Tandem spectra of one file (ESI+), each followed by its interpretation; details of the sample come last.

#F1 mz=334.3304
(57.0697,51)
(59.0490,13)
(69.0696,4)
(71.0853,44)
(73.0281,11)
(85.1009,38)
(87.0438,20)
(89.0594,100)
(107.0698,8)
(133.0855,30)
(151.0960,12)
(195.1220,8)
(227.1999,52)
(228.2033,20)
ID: C19H44NO3+; most likely C19H40O3 as [M+NH4]+. No structure assigned. RT 1952 s.
Possible structures for C19H40O3 [M+NH4]+ (probability): 0.46 2-(2-pentadecoxyethoxy)ethanol, CCCCCCCCCCCCCCCOCCOCCO | 0.54 not listed
Peak formulas, by exact mass: 57.0697 = C4H9+ | 59.0490 = C3H7O+ | 69.0696 = C5H9+ | 71.0853 = C5H11+ | 73.0281 = C3H5O2+ | 85.1009 = C6H13+ | 87.0438 = C4H7O2+ | 107.0698 = C4H11O3+

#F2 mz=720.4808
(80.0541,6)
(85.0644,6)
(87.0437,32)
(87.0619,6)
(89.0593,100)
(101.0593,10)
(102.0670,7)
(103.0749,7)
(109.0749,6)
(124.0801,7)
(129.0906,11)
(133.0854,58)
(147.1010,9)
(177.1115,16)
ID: Fragments with one fitting formula: 147.1010 C7H15O3+, 129.0906 C7H13O2+, 103.0749 C5H11O2+, 101.0593 C5H9O2+, 89.0593 C4H9O2+, 87.0437 C4H7O2+, 85.0644 C5H9O+. Possible markers: 89.0593 (polyethylene glycol unit). RT 1953 s.

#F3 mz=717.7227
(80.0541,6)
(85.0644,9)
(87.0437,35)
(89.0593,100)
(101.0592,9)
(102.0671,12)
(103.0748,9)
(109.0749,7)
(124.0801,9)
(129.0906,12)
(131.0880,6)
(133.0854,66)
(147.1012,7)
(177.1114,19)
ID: Fragments with one fitting formula: 147.1012 C7H15O3+, 129.0906 C7H13O2+, 103.0748 C5H11O2+, 101.0592 C5H9O2+, 89.0593 C4H9O2+, 87.0437 C4H7O2+, 85.0644 C5H9O+. Possible markers: 89.0593 (polyethylene glycol unit). RT 1953 s.

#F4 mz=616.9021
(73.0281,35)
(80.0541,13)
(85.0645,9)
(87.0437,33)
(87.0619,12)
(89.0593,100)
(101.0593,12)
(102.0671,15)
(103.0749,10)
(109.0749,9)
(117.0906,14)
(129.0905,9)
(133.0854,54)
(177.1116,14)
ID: Fragments with one fitting formula: 129.0905 C7H13O2+, 117.0906 C6H13O2+, 103.0749 C5H11O2+, 101.0593 C5H9O2+, 89.0593 C4H9O2+, 87.0437 C4H7O2+, 85.0645 C5H9O+, 73.0281 C3H5O2+. Possible markers: 89.0593 (polyethylene glycol unit). RT 1953 s.

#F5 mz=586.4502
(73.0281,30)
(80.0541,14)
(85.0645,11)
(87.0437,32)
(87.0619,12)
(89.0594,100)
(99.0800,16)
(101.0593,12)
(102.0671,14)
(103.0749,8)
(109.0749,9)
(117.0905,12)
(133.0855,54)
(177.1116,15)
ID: Best ion formula, uncertain: C29H64NO10+. RT 1954 s.
Peak formulas, by exact mass: 73.0281 = C3H5O2+ | 85.0645 = C5H9O+ | 87.0437 = C4H7O2+ | 89.0594 = C4H9O2+ | 99.0800 = C6H11O+ | 101.0593 = C5H9O2+ | 103.0749 = C5H11O2+ | 117.0905 = C6H13O2+ | 177.1116 = C8H17O4+

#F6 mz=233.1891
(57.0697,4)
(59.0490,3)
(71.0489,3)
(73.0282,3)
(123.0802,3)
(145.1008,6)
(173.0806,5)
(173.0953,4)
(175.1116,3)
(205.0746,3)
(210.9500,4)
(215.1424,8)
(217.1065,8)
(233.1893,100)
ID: Best ion formula, uncertain: C16H25O+. This spectrum alone may not be enough to confirm it. RT 1955 s.
Peak formulas, by exact mass: 57.0697 = C4H9+ | 59.0490 = C3H7O+ | 71.0489 = C4H7O+ | 123.0802 = C8H11O+ | 145.1008 = C11H13+ (loss of C5H12O) | 175.1116 = C12H15O+ (loss of C4H10) | 233.1893 = C16H25O+ precursor

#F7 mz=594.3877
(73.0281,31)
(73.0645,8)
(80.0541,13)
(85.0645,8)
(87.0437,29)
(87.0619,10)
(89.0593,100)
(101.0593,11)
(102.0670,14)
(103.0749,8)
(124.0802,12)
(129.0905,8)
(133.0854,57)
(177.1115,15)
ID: Fragments with one fitting formula: 129.0905 C7H13O2+, 103.0749 C5H11O2+, 101.0593 C5H9O2+, 89.0593 C4H9O2+, 87.0437 C4H7O2+, 85.0645 C5H9O+, 73.0645 C4H9O+, 73.0281 C3H5O2+. Possible markers: 89.0593 (polyethylene glycol unit). RT 1955 s.

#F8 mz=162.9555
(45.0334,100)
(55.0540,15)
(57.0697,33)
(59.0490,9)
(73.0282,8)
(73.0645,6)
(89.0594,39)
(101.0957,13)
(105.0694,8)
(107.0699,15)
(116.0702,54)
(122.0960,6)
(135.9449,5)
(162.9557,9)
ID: No confident match or formula. RT 1955 s.

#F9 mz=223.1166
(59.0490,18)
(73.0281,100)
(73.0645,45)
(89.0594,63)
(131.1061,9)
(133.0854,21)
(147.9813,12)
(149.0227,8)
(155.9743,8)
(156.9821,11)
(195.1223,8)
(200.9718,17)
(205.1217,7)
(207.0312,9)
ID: [M+H]+ of C9H18O6; best candidate, uncertain: 2-[2-[2-(2-hydroxyethoxy)ethoxy]ethoxy]ethyl formate, O=COCCOCCOCCOCCO. RT 1957 s.
Possible structures for C9H18O6 [M+H]+ (probability): 0.50 2-[2-[2-(2-hydroxyethoxy)ethoxy]ethoxy]ethyl formate, O=COCCOCCOCCOCCO | 0.50 not listed
Peak formulas, by exact mass: 59.0490 = C3H7O+ | 73.0281 = C3H5O2+ | 73.0645 = C4H9O+ | 89.0594 = C4H9O2+ | 131.1061 = C7H15O2+ (loss of C2H4O4) | 195.1223 = C8H19O5+ (loss of CO)

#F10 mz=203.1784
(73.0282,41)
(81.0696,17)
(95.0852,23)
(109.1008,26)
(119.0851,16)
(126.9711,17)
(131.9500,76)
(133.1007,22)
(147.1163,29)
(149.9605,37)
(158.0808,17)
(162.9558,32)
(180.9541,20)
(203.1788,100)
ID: Composition C15H23+; not identified further. Much of the strong signal is not assigned to this ion. RT 1957 s.

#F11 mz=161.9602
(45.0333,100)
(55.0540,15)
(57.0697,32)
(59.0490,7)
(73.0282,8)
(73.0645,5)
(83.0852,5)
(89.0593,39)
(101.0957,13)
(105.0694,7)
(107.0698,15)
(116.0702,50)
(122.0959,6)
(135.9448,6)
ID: Not annotated. RT 1957 s.

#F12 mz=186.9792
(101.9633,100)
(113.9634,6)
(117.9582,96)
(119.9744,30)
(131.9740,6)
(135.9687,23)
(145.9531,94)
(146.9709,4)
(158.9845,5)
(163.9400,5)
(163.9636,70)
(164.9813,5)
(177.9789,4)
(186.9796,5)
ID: Likely inorganic or metal-containing ion. RT 1957 s.

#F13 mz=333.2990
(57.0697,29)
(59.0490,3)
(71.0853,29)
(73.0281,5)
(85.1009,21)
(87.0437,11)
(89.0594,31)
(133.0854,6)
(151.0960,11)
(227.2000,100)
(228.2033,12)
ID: Composition C19H41O4+; not identified further. Likely class: Organooxygen compounds. RT 1958 s.
Peak formulas, by exact mass: 57.0697 = C4H9+ | 71.0853 = C5H11+ | 73.0281 = C3H5O2+ | 85.1009 = C6H13+ | 87.0437 = C4H7O2+ | 151.0960 = C6H15O4+

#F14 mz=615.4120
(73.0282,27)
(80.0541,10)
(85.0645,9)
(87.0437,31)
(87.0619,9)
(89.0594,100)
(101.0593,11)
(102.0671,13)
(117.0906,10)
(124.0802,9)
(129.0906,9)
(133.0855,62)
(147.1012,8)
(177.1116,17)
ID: Fragments with one fitting formula: 147.1012 C7H15O3+, 129.0906 C7H13O2+, 117.0906 C6H13O2+, 101.0593 C5H9O2+, 89.0594 C4H9O2+, 87.0437 C4H7O2+, 85.0645 C5H9O+, 73.0282 C3H5O2+. Possible markers: 89.0594 (polyethylene glycol unit). RT 1959 s.

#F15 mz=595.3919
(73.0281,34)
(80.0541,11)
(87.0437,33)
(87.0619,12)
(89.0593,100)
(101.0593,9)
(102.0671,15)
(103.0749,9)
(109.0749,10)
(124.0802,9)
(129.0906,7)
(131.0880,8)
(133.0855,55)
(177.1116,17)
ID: Fragments with one fitting formula: 129.0906 C7H13O2+, 103.0749 C5H11O2+, 101.0593 C5H9O2+, 89.0593 C4H9O2+, 87.0437 C4H7O2+, 73.0281 C3H5O2+. Possible markers: 89.0593 (polyethylene glycol unit). RT 1959 s.

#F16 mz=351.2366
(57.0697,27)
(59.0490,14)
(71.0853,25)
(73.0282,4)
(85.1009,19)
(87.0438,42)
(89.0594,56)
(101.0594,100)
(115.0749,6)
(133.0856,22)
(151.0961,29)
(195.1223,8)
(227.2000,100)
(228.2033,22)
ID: C17H35O7+; most likely C17H34O7 as [M+H]+. No structure assigned. RT 1960 s.
Peak formulas, by exact mass: 57.0697 = C4H9+ | 59.0490 = C3H7O+ | 71.0853 = C5H11+ | 73.0282 = C3H5O2+ | 85.1009 = C6H13+ | 87.0438 = C4H7O2+ | 89.0594 = C4H9O2+ | 101.0594 = C5H9O2+ | 115.0749 = C6H11O2+ | 151.0961 = C6H15O4+ | 195.1223 = C8H19O5+ | 227.2000 = C14H27O2+

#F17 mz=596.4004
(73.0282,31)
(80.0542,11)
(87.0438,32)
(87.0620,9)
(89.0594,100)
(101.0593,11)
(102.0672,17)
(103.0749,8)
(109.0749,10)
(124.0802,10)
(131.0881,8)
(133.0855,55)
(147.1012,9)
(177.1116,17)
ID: Fragments with one fitting formula: 147.1012 C7H15O3+, 103.0749 C5H11O2+, 101.0593 C5H9O2+, 89.0594 C4H9O2+, 87.0438 C4H7O2+, 73.0282 C3H5O2+. Possible markers: 89.0594 (polyethylene glycol unit). RT 1960 s.

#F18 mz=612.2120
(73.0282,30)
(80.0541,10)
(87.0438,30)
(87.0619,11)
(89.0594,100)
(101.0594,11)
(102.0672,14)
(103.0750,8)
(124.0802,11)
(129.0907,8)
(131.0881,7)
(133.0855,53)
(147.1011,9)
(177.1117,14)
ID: Candidate ion formulas, none certain: C24H38NO17+ (80% of fragment height). If C24H38NO17+: fragments: 177.1117 C8H17O4+, 147.1011 C7H15O3+, 129.0907 C7H13O2+, 103.0750 C5H11O2+, 101.0594 C5H9O2+, 89.0594 C4H9O2+, 87.0438 C4H7O2+, 73.0282 C3H5O2+. RT 1960 s.

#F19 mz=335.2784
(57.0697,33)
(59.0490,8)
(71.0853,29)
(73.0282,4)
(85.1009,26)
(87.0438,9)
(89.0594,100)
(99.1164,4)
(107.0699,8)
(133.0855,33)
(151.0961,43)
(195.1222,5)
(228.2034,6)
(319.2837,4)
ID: [M+H]+ of C18H38O5; a weak lead is 2-[2-[2-(2-decoxyethoxy)ethoxy]ethoxy]ethanol, CCCCCCCCCCOCCOCCOCCOCCO or something close to it. Likely class: Organooxygen compounds. RT 1960 s.
Possible structures for C18H38O5 [M+H]+ (probability): 0.68 2-[2-[2-(2-decoxyethoxy)ethoxy]ethoxy]ethanol, CCCCCCCCCCOCCOCCOCCOCCO | 0.32 not listed
Peak formulas, by exact mass: 57.0697 = C4H9+ | 59.0490 = C3H7O+ | 71.0853 = C5H11+ | 85.1009 = C6H13+ | 87.0438 = C4H7O2+ | 99.1164 = C7H15+ | 107.0699 = C4H11O3+ | 151.0961 = C6H15O4+ | 195.1222 = C8H19O5+

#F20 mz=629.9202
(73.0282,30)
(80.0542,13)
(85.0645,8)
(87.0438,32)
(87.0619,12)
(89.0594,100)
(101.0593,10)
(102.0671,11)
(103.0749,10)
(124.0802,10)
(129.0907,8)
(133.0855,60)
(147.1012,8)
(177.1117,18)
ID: Fragments with one fitting formula: 147.1012 C7H15O3+, 129.0907 C7H13O2+, 103.0749 C5H11O2+, 101.0593 C5H9O2+, 89.0594 C4H9O2+, 87.0438 C4H7O2+, 85.0645 C5H9O+, 73.0282 C3H5O2+. Possible markers: 89.0594 (polyethylene glycol unit). RT 1960 s.

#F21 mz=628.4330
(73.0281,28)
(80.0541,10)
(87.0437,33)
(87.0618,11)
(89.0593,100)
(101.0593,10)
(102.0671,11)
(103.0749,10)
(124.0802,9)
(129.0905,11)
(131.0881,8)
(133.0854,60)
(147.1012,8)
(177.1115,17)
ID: Fragments with one fitting formula: 147.1012 C7H15O3+, 129.0905 C7H13O2+, 103.0749 C5H11O2+, 101.0593 C5H9O2+, 89.0593 C4H9O2+, 87.0437 C4H7O2+, 73.0281 C3H5O2+. Possible markers: 89.0593 (polyethylene glycol unit). RT 1962 s.

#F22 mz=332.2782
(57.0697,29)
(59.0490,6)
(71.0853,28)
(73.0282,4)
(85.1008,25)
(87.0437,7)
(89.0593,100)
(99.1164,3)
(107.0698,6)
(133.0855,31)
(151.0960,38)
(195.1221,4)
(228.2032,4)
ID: Best ion formula, uncertain: C18H38NO4+. This ion alone may not settle the call. RT 1963 s.
Peak formulas, by exact mass: 57.0697 = C4H9+ | 59.0490 = C3H7O+ | 71.0853 = C5H11+ | 73.0282 = C3H5O2+ | 85.1008 = C6H13+ | 87.0437 = C4H7O2+ | 107.0698 = C4H11O3+ | 151.0960 = C6H15O4+

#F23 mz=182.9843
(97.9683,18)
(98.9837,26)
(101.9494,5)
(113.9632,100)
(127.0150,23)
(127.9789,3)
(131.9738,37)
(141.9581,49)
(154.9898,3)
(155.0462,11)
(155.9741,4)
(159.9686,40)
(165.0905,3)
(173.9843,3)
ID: Likely iron adduct ion: FeC5H7N2O2+. RT 1963 s.

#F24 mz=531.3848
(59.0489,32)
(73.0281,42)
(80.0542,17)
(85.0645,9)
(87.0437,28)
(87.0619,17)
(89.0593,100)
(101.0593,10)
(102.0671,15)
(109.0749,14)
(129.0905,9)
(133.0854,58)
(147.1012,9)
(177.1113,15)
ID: Fragments with one fitting formula: 147.1012 C7H15O3+, 129.0905 C7H13O2+, 101.0593 C5H9O2+, 89.0593 C4H9O2+, 87.0437 C4H7O2+, 85.0645 C5H9O+, 73.0281 C3H5O2+, 59.0489 C3H7O+. Possible markers: 89.0593 (polyethylene glycol unit). RT 1963 s.

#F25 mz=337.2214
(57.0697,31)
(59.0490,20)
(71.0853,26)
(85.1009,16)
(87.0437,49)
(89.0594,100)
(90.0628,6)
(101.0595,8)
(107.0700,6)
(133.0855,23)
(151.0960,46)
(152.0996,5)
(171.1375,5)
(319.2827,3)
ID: C16H33O7+; most likely C16H32O7 as [M+H]+. No structure assigned. RT 1964 s.
Peak formulas, by exact mass: 57.0697 = C4H9+ | 59.0490 = C3H7O+ | 71.0853 = C5H11+ | 85.1009 = C6H13+ | 87.0437 = C4H7O2+ | 89.0594 = C4H9O2+ | 101.0595 = C5H9O2+ | 107.0700 = C4H11O3+ | 151.0960 = C6H15O4+ | 171.1375 = C10H19O2+

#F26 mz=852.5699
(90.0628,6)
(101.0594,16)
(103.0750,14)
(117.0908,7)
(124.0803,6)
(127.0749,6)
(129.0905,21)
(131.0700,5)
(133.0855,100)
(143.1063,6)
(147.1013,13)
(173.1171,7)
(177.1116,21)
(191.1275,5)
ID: Fragments with one fitting formula: 173.1171 C9H17O3+, 147.1013 C7H15O3+, 143.1063 C8H15O2+, 131.0700 C6H11O3+, 129.0905 C7H13O2+, 127.0749 C7H11O2+, 117.0908 C6H13O2+, 103.0750 C5H11O2+, 101.0594 C5H9O2+. RT 1964 s.

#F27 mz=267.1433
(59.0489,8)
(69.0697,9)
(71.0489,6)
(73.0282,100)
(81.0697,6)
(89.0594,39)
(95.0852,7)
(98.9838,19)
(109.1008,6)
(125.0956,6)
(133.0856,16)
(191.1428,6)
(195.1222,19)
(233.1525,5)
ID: C11H23O7+; most likely C11H22O7 as [M+H]+. No structure assigned. RT 1965 s.
Peak formulas, by exact mass: 59.0489 = C3H7O+ | 69.0697 = C5H9+ | 71.0489 = C4H7O+ | 73.0282 = C3H5O2+ | 81.0697 = C6H9+ | 89.0594 = C4H9O2+ | 95.0852 = C7H11+ | 109.1008 = C8H13+ | 125.0956 = C8H13O+ | 195.1222 = C8H19O5+ (loss of C3H4O2)

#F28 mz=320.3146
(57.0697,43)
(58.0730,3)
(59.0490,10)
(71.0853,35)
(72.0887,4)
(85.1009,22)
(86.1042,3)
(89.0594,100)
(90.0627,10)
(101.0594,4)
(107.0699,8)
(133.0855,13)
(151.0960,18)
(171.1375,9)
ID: Best ion formula, uncertain: C18H42NO3+. RT 1965 s.
Possible structures for C18H38O3 [M+NH4]+ (probability): 0.23 2-(2-tetradecoxyethoxy)ethanol, CCCCCCCCCCCCCCOCCOCCO | 0.77 not listed
Peak formulas, by exact mass: 57.0697 = C4H9+ | 59.0490 = C3H7O+ | 71.0853 = C5H11+ | 85.1009 = C6H13+ | 107.0699 = C4H11O3+ | 171.1375 = C10H19O2+

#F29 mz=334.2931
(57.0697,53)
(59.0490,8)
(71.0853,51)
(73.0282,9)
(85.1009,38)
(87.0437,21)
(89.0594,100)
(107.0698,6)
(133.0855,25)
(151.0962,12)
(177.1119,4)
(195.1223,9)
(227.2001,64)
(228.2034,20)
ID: Best ion formula, uncertain: C18H40NO4+. RT 1966 s.
Possible structures for C18H36O4 [M+NH4]+ (probability): 0.25 2-[2-(2-dodec-1-enoxyethoxy)ethoxy]ethanol, CCCCCCCCCCC=COCCOCCOCCO | 0.75 not listed
Peak formulas, by exact mass: 57.0697 = C4H9+ | 59.0490 = C3H7O+ | 71.0853 = C5H11+ | 73.0282 = C3H5O2+ | 85.1009 = C6H13+ | 87.0437 = C4H7O2+ | 107.0698 = C4H11O3+ | 151.0962 = C6H15O4+

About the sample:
Organism or sample type: Archangium primigenium
Instrument: Orbitrap Fusion
Method: Orbitrap Fusion
Study: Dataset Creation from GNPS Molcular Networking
Tags: Archangium
Accession: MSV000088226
